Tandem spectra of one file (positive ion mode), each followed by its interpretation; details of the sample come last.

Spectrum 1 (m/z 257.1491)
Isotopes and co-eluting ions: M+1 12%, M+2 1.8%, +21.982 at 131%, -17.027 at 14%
244.097 4
180.123 3
147.075 4
131.055 4
130.050 100 C5H8NO3+ (C7H13NO lost)
129.069 5 C10H9+ (C2H12N2O4 lost)
129.065 9 C5H9N2O2+ (C7H12O2 lost)
111.081 15 C7H11O+ (C5H10N2O3 lost)
102.055 5 C4H8NO2+ (C8H13NO2 lost)
101.071 5 C4H9N2O+ (C8H12O3 lost)
-> Likely formula C12H20N2O4 ([M+H]+, ion C12H21N2O4+). Class: Carboxylic acids and derivatives. Confidence 0.89. Elutes at 181 s. Energy setting: 15.
Possible structures for C12H20N2O4 [M+H]+ (probability): C=CCCCCC(=O)NC(CCC(N)=O)C(=O)O (in silico): 8% | N(2)-[(2E)-3-methylhex-2-enoyl]-glutamine, CCCC(C)=CC(=O)NC(CCC(N)=O)C(=O)O: 3% | none of these: 89%

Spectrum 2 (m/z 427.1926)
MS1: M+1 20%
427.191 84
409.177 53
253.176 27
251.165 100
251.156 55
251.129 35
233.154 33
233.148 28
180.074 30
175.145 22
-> Composition C19H32NaO9+; not identified further. This scan alone may not settle the call. Elutes at 183 s. Energy setting: 15.

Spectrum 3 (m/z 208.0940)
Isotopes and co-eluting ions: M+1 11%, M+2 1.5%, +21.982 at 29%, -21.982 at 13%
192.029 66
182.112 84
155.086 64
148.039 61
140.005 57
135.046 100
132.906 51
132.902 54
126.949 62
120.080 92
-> Tentative composition C9H15NNaO3+. This ion alone may not settle the call. Some main peaks are unassigned, so the spectrum may be mixed. Elutes at 184 s. Energy setting: 15.

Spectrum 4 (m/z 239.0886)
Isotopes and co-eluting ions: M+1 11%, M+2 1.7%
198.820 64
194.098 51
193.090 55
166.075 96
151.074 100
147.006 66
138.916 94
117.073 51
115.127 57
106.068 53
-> No confident match or formula. Elutes at 186 s. Energy setting: 15.

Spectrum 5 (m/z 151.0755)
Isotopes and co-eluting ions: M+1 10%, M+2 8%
136.093 100
121.066 83 C8H9O+ (CH2O lost)
115.054 82 C9H7+ (2 H2O lost)
107.049 79 C7H7O+ (C2H4O lost)
-> Likely formula C9H10O2 ([M+H]+, ion C9H11O2+). Confidence 0.83. Elutes at 190 s. Energy setting: 15.
Possible structures for C9H10O2 [M+H]+ (probability): Phenyl glycidyl ether, c1ccc(OCC2CO2)cc1: 35% | p-Coumaryl alcohol, OCC=Cc1ccc(O)cc1: 7% | non-2-en-4,6-diyne-1,9-diol, OCC=CC#CC#CCCO: 6% | 6-(3-methyloxiran-2-yl)hexa-3,5-diyn-1-ol, CC1OC1C#CC#CCCO: 5% | none of these: 47%

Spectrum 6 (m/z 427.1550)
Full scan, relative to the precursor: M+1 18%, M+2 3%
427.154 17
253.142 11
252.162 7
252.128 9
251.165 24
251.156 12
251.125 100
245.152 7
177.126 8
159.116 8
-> Neutral losses: C6H8O6 to 251.125. Elutes at 206 s. Energy setting: 15.

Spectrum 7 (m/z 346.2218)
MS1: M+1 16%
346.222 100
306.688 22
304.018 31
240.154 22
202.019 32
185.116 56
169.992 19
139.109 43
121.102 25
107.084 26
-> By mass alone: 121.102 C9H13+. Elutes at 214 s. Energy setting: 15.

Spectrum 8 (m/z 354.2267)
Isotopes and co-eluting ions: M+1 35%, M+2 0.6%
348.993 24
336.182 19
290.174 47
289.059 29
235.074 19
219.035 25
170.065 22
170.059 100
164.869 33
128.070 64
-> Candidate ion formulas, none certain: C19H32NO5+ (33% of fragment height). Elutes at 221 s. Energy setting: 15.

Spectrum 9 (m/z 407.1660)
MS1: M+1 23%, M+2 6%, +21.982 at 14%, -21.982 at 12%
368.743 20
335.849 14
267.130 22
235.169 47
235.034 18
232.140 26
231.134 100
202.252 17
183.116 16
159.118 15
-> Neutral losses: C6H8O6 to 231.134. By mass alone: 159.118 C12H15+. Elutes at 225 s. Energy setting: 15.

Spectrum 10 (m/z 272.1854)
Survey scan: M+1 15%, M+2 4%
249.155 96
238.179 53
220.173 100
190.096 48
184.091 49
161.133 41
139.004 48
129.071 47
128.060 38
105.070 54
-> No annotation. Elutes at 226 s. Energy setting: 15.

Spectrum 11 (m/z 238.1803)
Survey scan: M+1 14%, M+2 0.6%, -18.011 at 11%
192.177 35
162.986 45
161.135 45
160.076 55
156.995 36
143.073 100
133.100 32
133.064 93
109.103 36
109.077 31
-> Tentative composition C14H24NO2+. Some main peaks are unassigned, so the spectrum may be mixed. Elutes at 228 s. Energy setting: 15.

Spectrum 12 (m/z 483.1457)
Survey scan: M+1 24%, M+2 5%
445.828 5
409.018 4
339.227 4
330.749 4
323.704 4
308.118 8
307.115 100 C14H20NaO6+ (C6H8O6 lost)
269.798 4
261.946 4
203.784 4
-> Tentative composition C20H28NaO12+. This scan alone may not settle the call. Confidence 0.75. Elutes at 230 s. Energy setting: 15.

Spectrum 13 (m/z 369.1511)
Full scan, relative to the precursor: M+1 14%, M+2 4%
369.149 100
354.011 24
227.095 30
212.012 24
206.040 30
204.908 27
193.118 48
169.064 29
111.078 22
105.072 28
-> Tentative composition C16H26NaO8+. This scan alone may not settle the call. Some main peaks are unassigned, so the spectrum may be mixed. Elutes at 231 s. Energy setting: 15.

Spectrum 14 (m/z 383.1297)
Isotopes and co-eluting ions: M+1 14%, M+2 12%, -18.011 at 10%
383.128 32 precursor
289.843 4
241.127 4 C9H21O7+ (C7H3NaO2 lost)
209.115 14 C10H18NaO3+ (C6H6O6 lost)
209.111 7
208.102 21
207.989 6
207.099 100 C10H16NaO3+ (C6H8O6 lost)
150.091 6
135.929 4
-> Likely formula C16H24O9 ([M+Na]+, ion C16H24NaO9+). This scan alone may not settle the call. Confidence 0.71. Elutes at 232 s. Energy setting: 15.

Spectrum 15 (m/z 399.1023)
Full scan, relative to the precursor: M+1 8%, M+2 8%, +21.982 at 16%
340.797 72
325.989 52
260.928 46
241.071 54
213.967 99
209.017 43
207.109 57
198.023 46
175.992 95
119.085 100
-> By mass alone: 119.085 C9H11+. Elutes at 236 s. Energy setting: 15.

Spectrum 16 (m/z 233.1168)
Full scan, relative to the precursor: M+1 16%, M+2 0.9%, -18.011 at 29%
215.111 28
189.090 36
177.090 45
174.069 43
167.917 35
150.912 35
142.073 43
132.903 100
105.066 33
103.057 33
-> Tentative composition C14H17O3+. Some main peaks are unassigned, so the spectrum may be mixed. Elutes at 239 s. Energy setting: 15.

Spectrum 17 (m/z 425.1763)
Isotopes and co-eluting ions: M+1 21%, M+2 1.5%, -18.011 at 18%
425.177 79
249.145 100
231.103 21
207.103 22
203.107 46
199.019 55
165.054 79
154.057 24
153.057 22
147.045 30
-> Neutral losses: C6H8O6 to 249.145. Elutes at 242 s. Energy setting: 15.

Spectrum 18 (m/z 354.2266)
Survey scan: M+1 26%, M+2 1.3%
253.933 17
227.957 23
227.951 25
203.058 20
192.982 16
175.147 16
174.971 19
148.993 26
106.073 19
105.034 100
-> Tentative composition C19H32NO5+. This scan alone may not settle the call. Some main peaks are unassigned, so the spectrum may be mixed. Elutes at 244 s. Energy setting: 15.

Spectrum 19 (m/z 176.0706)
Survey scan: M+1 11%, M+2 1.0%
171.902 3
154.061 2
131.069 5
130.065 100 C9H8N+ (CH2O2 lost)
128.054 3
117.056 2
103.055 17 C8H7+ (C2H3NO2 lost)
100.928 3
-> Likely formula C10H9NO2 ([M+H]+, ion C10H10NO2+). This scan alone may not settle the call. Confidence 0.79. Elutes at 265 s. Energy setting: 15.
Possible structures for C10H9NO2 [M+H]+ (probability): Indole-3-acetic acid, O=C(O)Cc1c[nH]c2ccccc12: 13% | none of these: 87%

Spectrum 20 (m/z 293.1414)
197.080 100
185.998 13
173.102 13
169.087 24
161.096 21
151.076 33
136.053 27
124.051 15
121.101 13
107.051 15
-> Tentative composition C16H22ClN2O+. This ion alone may not settle the call. Some main peaks are unassigned, so the spectrum may be mixed. Elutes at 274 s. Energy setting: 15.

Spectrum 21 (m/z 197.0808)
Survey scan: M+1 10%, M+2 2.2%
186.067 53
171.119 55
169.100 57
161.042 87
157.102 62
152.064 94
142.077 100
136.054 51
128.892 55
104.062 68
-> Composition C10H13O4+; not identified further. This scan alone may not settle the call. Some main peaks are unassigned, so the spectrum may be mixed. Elutes at 277 s. Energy setting: 15.

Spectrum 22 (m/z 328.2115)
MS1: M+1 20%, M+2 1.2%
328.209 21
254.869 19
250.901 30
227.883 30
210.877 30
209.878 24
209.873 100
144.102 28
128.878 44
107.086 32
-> Tentative composition C17H30NO5+. The call may need more than this one scan. Some main peaks are unassigned, so the spectrum may be mixed. Elutes at 291 s. Energy setting: 15.

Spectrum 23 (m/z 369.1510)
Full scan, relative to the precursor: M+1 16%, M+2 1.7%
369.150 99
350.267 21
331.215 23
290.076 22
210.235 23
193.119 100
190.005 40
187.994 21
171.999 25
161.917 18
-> Tentative composition C16H26NaO8+. This scan alone may not settle the call. Some main peaks are unassigned, so the spectrum may be mixed. Elutes at 302 s. Energy setting: 15.

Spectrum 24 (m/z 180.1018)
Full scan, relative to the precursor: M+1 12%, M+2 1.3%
163.096 7
151.998 7
134.094 8
132.084 7
121.088 30
121.078 14
120.081 100 C8H10N+ (C2H4O2 lost)
110.098 11 C7H12N+ (C3H2O2 lost)
105.060 9
100.954 7
-> Likely formula C10H13NO2 ([M+H]+, ion C10H14NO2+). Class: Pyridines and derivatives. This scan alone may not settle the call. Confidence 0.76. Elutes at 302 s. Energy setting: 15.

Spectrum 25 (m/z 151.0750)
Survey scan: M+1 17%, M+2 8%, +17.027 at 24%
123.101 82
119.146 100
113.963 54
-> Tentative composition C9H11O2+. Some main peaks are unassigned, so the spectrum may be mixed. Elutes at 309 s. Energy setting: 15.

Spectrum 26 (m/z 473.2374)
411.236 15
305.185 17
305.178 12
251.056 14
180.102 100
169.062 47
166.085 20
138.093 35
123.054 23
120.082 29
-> By mass alone: 138.093 C8H12NO+. Elutes at 317 s. Energy setting: 15.

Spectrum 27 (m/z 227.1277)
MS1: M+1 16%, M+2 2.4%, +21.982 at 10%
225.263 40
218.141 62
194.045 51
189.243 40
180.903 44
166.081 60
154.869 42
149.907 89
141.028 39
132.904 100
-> Tentative composition C12H19O4+. May be an in-source fragment. Some main peaks are unassigned, so the spectrum may be mixed. Elutes at 321 s. Energy setting: 15.

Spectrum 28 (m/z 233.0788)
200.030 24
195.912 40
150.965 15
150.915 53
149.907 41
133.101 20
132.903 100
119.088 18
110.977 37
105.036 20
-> Likely inorganic or metal-containing ion. This scan alone may not settle the call. Confidence 0.78. The spectrum may be mixed. Elutes at 325 s. Energy setting: 15.

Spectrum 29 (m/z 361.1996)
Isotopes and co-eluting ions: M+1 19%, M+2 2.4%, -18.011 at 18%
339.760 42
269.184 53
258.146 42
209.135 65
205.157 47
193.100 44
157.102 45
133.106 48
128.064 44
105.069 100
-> Tentative composition C21H29O5+. Some main peaks are unassigned, so the spectrum may be mixed. Elutes at 345 s. Energy setting: 15.

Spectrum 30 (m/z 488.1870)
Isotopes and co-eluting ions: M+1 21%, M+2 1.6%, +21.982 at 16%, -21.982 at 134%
415.269 26
406.018 43
313.168 26
313.159 37
312.162 83 C19H22NO3+ (C4H9NaO6 lost)
312.155 100
279.158 26
266.137 24
250.047 26 C13H9NNaO3+
180.104 19
-> Tentative composition C23H31NNaO9+. This ion alone may not settle the call. Confidence 0.74. Elutes at 348 s. Energy setting: 15.

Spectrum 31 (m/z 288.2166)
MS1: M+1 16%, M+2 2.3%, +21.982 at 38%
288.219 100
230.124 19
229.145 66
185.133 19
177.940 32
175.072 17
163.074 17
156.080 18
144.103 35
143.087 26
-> Tentative composition C15H30NO4+. Some main peaks are unassigned, so the spectrum may be mixed. Elutes at 363 s. Energy setting: 15.

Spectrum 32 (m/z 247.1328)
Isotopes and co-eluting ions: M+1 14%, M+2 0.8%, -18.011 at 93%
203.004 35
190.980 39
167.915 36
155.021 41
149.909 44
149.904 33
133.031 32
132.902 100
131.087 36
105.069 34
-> Tentative composition C15H19O3+. Some main peaks are unassigned, so the spectrum may be mixed. Elutes at 365 s. Energy setting: 15.

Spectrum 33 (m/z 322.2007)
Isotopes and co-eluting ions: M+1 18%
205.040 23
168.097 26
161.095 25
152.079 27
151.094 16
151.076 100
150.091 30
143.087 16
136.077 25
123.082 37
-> Tentative composition C18H28NO4+. Some main peaks are unassigned, so the spectrum may be mixed. Elutes at 367 s. Energy setting: 15.

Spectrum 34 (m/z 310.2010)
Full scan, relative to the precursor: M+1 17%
310.201 100 precursor
251.126 15 C14H19O4+ (C3H9N lost)
149.096 23 C10H13O+ (C7H15NO3 lost)
145.105 11
144.102 91 C7H14NO2+ (C10H14O2 lost)
131.086 65 C10H11+ (C7H17NO4 lost)
129.080 13
121.102 39 C9H13+ (C8H15NO4 lost)
107.086 22 C8H11+
105.070 78 C8H9+
-> Tentatively the lipid CAR 10:3 (C17H27NO4, [M+H]+). Confidence 0.55. Elutes at 371 s. Energy setting: 15.

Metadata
Mass spectrometer: Waters SYNAPT G2-S
